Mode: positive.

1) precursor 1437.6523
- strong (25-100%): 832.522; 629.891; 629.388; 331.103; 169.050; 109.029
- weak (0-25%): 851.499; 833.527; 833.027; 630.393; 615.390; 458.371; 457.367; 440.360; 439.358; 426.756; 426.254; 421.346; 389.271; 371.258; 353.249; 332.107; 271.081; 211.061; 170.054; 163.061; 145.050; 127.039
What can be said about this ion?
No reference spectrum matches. Formula: undetermined. Fragments with one fitting formula: 127.039 C6H7O3+, 109.029 C6H5O2+. tR 5.0 min.

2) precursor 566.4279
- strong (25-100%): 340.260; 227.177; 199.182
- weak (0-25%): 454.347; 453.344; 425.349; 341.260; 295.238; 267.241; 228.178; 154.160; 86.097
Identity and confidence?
Tentatively Viscumamide, CCC(C)C1NC(=O)C(CC(C)C)NC(=O)C(C(C)CC)NC(=O)C(CC(C)C)NC(=O)C(CC(C)C)NC1=O or a related isomer (C30H55N5O5, [M+H]+). Class: Carboxylic acids and derivatives. tR 6.8 min.
Peaks: m/z 453.344 C24H45N4O4+ (loss of C6H11NO); m/z 425.349 C23H45N4O3+ (loss of C7H11NO2); m/z 340.260 C18H34N3O3+; m/z 295.238 C17H31N2O2+; m/z 227.177 C12H23N2O2+; m/z 199.182 C11H23N2O+; m/z 154.160 C10H20N+; m/z 86.097 C5H12N+
Possible structures for C30H55N5O5 [M+H]+ (probability): 19% CC(C)CC1NC(=O)C(CC(C)C)NC(=O)C(CC(C)C)NC(=O)C(CC(C)C)NC(=O)C(CC(C)C)NC1=O; 13% Viscumamide, CCC(C)C1NC(=O)C(CC(C)C)NC(=O)C(C(C)CC)NC(=O)C(CC(C)C)NC(=O)C(CC(C)C)NC1=O; 7% Clavatustide C, CCC(C)C1NC(=O)C(CC(C)C)NC(=O)C(CC(C)C)NC(=O)C(CC(C)C)NC(=O)C(C(C)CC)NC1=O; 7% Cyclo-(L-Ile-Leu-Leu-Leu-Leu), CCC(C)C1NC(=O)C(CC(C)C)NC(=O)C(CC(C)C)NC(=O)C(CC(C)C)NC(=O)C(CC(C)C)NC1=O; 54% none of these

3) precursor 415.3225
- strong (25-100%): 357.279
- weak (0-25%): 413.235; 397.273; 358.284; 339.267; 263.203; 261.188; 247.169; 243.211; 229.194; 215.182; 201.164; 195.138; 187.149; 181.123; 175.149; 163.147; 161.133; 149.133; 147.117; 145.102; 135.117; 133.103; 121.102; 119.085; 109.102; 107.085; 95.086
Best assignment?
Tentatively CC(CCC(=O)OCCCO)C1CCC2C3CCC4CC(O)CCC4(C)C3CC(O)C12C or a related isomer (C27H46O5, [M+H-2H2O]+). Class: Steroids and steroid derivatives. tR 5.7 min.
Peaks: m/z 357.279 C24H37O2+ (loss of C3H6O); m/z 247.169 C16H23O2+ (loss of C11H20O); m/z 243.211 C18H27+ (loss of C9H16O3); m/z 201.164 C15H21+; m/z 195.138 C12H19O2+; m/z 187.149 C14H19+; m/z 181.123 C11H17O2+; m/z 175.149 C13H19+; m/z 161.133 C12H17+; m/z 149.133 C11H17+; m/z 147.117 C11H15+; m/z 145.102 C11H13+; m/z 135.117 C10H15+; m/z 121.102 C9H13+; m/z 119.085 C9H11+; m/z 109.102 C8H13+; m/z 107.085 C8H11+; m/z 95.086 C7H11+
Possible structures (probability): 31% CC(CCC(=O)OCCCO)C1CCC2C3CCC4CC(O)CCC4(C)C3CC(O)C12C as [M+H-2H2O]+; 14% CC(CCC(=O)OCCCO)C1CCC2C3C(O)CC4CC(O)CCC4(C)C3CCC12C as [M+H-2H2O]+; 7% C=CCOC(=O)CCC(C)C1CCC2C3CCC4CC(O)CCC4(C)C3CC(O)C12C as [M+H-H2O]+; 3% COCCOC(=O)CCC(C)C1CCC2C3CCC4CC(O)CCC4(C)C3CC(O)C12C as [M+H-2H2O]+; 45% none of these

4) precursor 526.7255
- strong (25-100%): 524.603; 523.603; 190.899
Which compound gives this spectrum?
Reads as inorganic or metal-containing ion. tR 10.7 min.

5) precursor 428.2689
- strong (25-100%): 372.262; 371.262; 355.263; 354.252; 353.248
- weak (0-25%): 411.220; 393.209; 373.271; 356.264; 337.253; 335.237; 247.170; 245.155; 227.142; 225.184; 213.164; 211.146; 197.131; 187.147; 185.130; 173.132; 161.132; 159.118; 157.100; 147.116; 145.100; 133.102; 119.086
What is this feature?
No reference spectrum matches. Formula: undetermined. Fragments with one fitting formula: 161.132 C12H17+, 159.118 C12H15+, 147.116 C11H15+, 133.102 C10H13+, 119.086 C9H11+. tR 5.0 min.

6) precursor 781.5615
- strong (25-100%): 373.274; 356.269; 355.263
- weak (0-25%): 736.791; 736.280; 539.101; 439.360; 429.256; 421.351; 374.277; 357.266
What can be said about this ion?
Ion formula probably C48H77O8+. This ion alone may not settle the call. tR 4.7 min.
Peaks: m/z 439.360 C30H47O2+; m/z 373.274 C24H37O3+; m/z 355.263 C24H35O2+

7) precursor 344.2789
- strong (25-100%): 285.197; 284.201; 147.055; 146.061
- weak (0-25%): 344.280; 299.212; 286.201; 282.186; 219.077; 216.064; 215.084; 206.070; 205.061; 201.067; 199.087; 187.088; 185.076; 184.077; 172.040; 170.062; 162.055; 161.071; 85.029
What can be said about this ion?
Ion formula probably C19H38NO4+. Much of the strong signal is not assigned to this ion. tR 5.5 min.

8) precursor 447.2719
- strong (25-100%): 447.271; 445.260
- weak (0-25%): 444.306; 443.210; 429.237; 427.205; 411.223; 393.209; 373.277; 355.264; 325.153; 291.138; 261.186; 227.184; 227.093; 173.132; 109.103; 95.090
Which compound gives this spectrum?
Ion formula probably C24H40NaO6+. tR 4.8 min.

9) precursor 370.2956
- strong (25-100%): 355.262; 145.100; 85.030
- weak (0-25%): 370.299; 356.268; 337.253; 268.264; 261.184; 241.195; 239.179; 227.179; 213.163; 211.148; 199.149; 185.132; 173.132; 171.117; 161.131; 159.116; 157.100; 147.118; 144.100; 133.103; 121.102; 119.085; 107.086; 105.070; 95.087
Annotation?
Ion formula probably C21H40NO4+. tR 5.9 min.
Peaks: m/z 370.299 C21H40NO4+ precursor; m/z 268.264 C17H34NO+ (loss of C4H6O3); m/z 241.195 C18H25+ (loss of C3H15NO4); m/z 239.179 C18H23+ (loss of C3H17NO4); m/z 199.149 C15H19+ (loss of C6H21NO4); m/z 173.132 C13H17+ (loss of C8H23NO4); m/z 171.117 C13H15+ (loss of C8H25NO4); m/z 159.116 C12H15+; m/z 147.118 C11H15+; m/z 133.103 C10H13+; m/z 121.102 C9H13+; m/z 119.085 C9H11+; m/z 107.086 C8H11+; m/z 105.070 C8H9+; m/z 95.087 C7H11+; m/z 85.030 C4H5O2+

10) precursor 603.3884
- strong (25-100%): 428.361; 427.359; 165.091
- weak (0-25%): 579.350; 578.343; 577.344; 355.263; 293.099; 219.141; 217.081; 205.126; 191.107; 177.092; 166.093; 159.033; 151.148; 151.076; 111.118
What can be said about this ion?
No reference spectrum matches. Formula: undetermined. Precursor loses C6H8O6 to 427.359. Fragments with one fitting formula: 151.076 C9H11O2+. tR 6.0 min.

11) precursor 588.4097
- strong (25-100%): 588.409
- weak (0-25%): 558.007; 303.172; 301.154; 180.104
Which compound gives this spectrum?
Tentatively Viscumamide, CCC(C)C1NC(=O)C(CC(C)C)NC(=O)C(C(C)CC)NC(=O)C(CC(C)C)NC(=O)C(CC(C)C)NC1=O or a related isomer (C30H55N5O5, [M+Na]+). Class: Carboxylic acids and derivatives. This ion alone may not settle the call. tR 6.8 min.
Peaks: m/z 588.409 C30H55N5NaO5+ precursor; m/z 301.154 C15H22N2NaO3+

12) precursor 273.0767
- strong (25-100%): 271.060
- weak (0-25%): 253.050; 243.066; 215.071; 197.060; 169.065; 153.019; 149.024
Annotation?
Likely formula C15H12O5 ([M+H]+, ion C15H13O5+). tR 4.5 min.

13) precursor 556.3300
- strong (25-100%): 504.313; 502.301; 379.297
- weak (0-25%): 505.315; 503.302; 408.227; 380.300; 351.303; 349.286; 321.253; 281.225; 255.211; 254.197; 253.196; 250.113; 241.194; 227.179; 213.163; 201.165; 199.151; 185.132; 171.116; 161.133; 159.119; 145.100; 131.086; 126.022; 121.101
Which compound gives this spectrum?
Tentatively CC(CCC(O)C(C)C(=O)NCCS(=O)(=O)O)C1CCC2C3C(O)CC4CC(O)CCC4(C)C3CC(O)C12C or a related isomer (C29H51NO8S, [M+H-H2O]+). Class: Steroids and steroid derivatives. tR 5.3 min.
Peaks: m/z 502.301 C29H44NO4S+ (loss of 3 H2O); m/z 255.211 C19H27+; m/z 253.196 C19H25+; m/z 250.113 C10H20NO4S+; m/z 201.165 C15H21+; m/z 199.151 C12H23S+; m/z 185.132 C14H17+; m/z 161.133 C12H17+; m/z 131.086 C10H11+; m/z 126.022 C2H8NO3S+; m/z 121.101 C9H13+

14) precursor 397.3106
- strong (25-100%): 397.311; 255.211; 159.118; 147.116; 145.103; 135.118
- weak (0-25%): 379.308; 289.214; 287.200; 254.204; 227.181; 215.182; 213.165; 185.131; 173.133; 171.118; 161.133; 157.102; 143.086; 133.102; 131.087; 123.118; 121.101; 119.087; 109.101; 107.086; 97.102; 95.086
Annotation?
Composition C27H41O2+; not identified further. Class: Steroids and steroid derivatives. tR 6.2 min.
Peaks: m/z 397.311 C27H41O2+ precursor; m/z 287.200 C19H27O2+ (loss of C8H14); m/z 255.211 C19H27+ (loss of C8H14O2); m/z 254.204 C19H26+•; m/z 213.165 C16H21+ (loss of C11H20O2); m/z 173.133 C13H17+; m/z 171.118 C13H15+; m/z 161.133 C12H17+; m/z 157.102 C12H13+; m/z 143.086 C11H11+; m/z 135.118 C10H15+; m/z 133.102 C10H13+; m/z 123.118 C9H15+; m/z 121.101 C9H13+; m/z 119.087 C9H11+; m/z 109.101 C8H13+; m/z 107.086 C8H11+; m/z 97.102 C7H13+; m/z 95.086 C7H11+

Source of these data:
Source: Acinonyx jubatus
MS platform: maXis
Preparation in this study: Dried stool extracted with 50% methanol, homogenized, centrifuged; UHPLC Kinetex C18 with water/acetonitrile 0.1% formic acid gradient; maXis Q-TOF, positive ESI, data-dependent MS/MS.
Material: feces
Health: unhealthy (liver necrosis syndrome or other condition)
Treatment: pre-transition diet
Dataset: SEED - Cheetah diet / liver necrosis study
Tags: cheetah, liver, diet, food, fecal
